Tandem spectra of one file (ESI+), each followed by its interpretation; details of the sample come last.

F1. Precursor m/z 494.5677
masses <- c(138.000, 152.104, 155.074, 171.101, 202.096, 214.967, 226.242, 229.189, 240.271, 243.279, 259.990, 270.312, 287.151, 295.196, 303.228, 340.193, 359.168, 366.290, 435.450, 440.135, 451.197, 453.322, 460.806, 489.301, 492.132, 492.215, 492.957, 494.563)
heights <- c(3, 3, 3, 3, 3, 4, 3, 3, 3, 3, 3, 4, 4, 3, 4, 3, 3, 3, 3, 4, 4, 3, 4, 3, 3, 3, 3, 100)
Best ion formula, uncertain: C34H72N+. This scan alone may not settle the call. RT = 743 s

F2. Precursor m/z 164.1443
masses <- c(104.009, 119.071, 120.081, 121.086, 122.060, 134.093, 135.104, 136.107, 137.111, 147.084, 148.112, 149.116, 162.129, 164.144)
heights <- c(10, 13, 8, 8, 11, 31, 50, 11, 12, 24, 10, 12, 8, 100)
Composition C11H18N+; not identified further. This scan alone may not settle the call. RT = 747 s

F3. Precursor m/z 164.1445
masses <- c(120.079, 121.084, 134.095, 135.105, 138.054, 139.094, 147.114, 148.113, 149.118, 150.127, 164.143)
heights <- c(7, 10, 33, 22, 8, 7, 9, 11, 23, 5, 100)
Ion C11H18N+, likely [M+H]+ of C11H17N; structure open. Estimated probability 0.77. RT = 748 s.
Peak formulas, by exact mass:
- 120.079 C8H10N+ loss of C3H8
- 134.095 C9H12N+ loss of C2H6
- 148.113 C10H14N+ loss of CH4
- 150.127 C10H16N+ loss of CH2
- 164.143 C11H18N+ precursor

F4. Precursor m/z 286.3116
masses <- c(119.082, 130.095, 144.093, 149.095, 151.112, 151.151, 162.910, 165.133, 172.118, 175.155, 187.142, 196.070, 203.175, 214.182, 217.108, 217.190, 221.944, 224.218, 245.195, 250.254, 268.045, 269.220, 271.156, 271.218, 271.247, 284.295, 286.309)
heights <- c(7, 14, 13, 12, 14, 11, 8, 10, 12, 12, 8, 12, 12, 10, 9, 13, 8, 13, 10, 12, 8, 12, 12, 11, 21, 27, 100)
Best ion formula, uncertain: C18H40NO+. RT = 752 s

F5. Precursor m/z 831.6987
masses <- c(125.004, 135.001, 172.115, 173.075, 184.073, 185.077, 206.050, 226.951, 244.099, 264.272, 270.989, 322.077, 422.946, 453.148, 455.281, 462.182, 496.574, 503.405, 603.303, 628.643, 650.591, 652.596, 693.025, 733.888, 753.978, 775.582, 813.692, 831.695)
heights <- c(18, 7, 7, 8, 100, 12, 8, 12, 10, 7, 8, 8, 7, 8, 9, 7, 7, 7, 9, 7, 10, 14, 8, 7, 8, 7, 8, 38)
Best ion formula, uncertain: C47H96N2O7P+. RT = 768 s.
Peak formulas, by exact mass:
- 628.643 C43H82NO+
- 813.692 C47H94N2O6P+ loss of H2O
- 831.695 C47H96N2O7P+ precursor

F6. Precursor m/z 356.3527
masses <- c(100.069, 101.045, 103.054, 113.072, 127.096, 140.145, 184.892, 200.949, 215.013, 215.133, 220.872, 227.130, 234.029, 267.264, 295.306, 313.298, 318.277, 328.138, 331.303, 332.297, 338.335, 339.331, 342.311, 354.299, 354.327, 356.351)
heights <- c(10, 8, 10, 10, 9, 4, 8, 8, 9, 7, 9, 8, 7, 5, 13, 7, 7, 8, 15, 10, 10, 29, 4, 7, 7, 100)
Composition C22H46NO2+; not identified further. This scan alone may not settle the call. RT = 769 s

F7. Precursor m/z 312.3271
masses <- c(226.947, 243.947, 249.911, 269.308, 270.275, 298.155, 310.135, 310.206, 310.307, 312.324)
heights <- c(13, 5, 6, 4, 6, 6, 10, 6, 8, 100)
Best ion formula, uncertain: C20H42NO+. This scan alone may not settle the call. RT = 774 s

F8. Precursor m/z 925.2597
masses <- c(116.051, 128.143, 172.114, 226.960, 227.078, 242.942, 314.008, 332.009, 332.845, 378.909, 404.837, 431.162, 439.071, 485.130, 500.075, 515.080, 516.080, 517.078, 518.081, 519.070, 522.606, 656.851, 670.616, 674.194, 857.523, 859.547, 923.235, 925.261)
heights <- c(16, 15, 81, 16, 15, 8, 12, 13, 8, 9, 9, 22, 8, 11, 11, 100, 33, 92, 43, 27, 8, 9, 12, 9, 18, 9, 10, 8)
By mass alone: 128.143 C8H18N+. RT = 775 s

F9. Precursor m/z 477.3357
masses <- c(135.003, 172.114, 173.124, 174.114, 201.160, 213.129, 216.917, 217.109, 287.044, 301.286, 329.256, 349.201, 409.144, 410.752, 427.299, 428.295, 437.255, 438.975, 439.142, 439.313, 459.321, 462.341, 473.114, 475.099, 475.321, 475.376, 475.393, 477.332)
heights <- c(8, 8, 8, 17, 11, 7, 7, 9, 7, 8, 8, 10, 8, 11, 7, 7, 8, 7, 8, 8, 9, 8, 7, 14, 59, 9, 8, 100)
Mass differences fit H2O to 459.321. Tentative formulas, best first: C27H45N2O5+ (59% of fragment height). RT = 783 s

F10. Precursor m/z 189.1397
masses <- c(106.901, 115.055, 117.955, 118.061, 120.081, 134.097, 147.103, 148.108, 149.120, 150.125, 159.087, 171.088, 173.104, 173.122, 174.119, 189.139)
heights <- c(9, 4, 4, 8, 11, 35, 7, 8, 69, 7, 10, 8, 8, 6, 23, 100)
Ion C12H17N2+, likely [M+H]+ of C12H16N2; structure open. This scan alone may not settle the call. Estimated probability 0.83. RT = 791 s.
Peak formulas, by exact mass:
- 115.055 C9H7+ loss of C3H10N2
- 120.081 C8H10N+ loss of C4H7N
- 134.097 C9H12N+ loss of C3H5N
- 189.139 C12H17N2+ precursor

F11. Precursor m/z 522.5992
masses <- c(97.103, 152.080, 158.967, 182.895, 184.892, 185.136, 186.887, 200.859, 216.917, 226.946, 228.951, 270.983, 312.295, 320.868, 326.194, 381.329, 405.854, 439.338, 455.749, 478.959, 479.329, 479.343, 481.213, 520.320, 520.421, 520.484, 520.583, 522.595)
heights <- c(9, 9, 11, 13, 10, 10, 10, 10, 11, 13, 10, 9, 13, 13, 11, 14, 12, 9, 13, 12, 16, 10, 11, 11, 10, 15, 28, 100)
Best ion formula, uncertain: C36H76N+. Much of the strong signal is not assigned to this ion. RT = 793 s

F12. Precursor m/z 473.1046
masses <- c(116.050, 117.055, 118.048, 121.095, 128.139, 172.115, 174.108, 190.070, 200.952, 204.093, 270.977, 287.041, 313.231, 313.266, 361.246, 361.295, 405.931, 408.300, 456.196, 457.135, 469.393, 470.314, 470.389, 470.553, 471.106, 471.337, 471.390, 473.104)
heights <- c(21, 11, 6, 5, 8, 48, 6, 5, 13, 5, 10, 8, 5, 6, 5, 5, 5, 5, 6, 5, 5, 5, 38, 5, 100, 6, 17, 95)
By mass alone: 121.095 C4H13N2O2+, 118.048 C4H8NO3+. RT = 808 s

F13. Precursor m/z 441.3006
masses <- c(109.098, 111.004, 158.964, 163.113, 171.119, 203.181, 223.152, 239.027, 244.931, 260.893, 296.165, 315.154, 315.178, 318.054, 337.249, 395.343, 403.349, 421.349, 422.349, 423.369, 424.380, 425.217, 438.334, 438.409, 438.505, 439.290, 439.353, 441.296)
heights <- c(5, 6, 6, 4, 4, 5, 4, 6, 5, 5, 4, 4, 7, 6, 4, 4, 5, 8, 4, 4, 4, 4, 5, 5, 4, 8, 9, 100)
Best ion formula, uncertain: C26H42NaO4+. Another ion of the same compound would help confirm this. RT = 811 s

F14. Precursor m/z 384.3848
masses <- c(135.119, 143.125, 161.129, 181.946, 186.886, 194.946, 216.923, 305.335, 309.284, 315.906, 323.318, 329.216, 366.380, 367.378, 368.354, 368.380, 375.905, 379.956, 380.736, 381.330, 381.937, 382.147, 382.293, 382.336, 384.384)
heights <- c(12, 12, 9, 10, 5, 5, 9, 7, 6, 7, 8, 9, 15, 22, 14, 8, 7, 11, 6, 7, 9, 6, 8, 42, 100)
Composition C24H50NO2+; not identified further. This scan alone may not settle the call. RT = 813 s

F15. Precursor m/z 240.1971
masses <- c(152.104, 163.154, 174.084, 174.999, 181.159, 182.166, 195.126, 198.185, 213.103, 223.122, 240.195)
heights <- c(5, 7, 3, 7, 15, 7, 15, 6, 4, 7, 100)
Best ion formula, uncertain: C14H26NO2+. This scan alone may not settle the call. RT = 817 s

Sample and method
Sample origin: Streptococcus mitis
Instrument: maXis
Sample metadata: material: biofilm extract
Title: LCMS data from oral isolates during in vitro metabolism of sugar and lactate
Keywords: oral bacteria
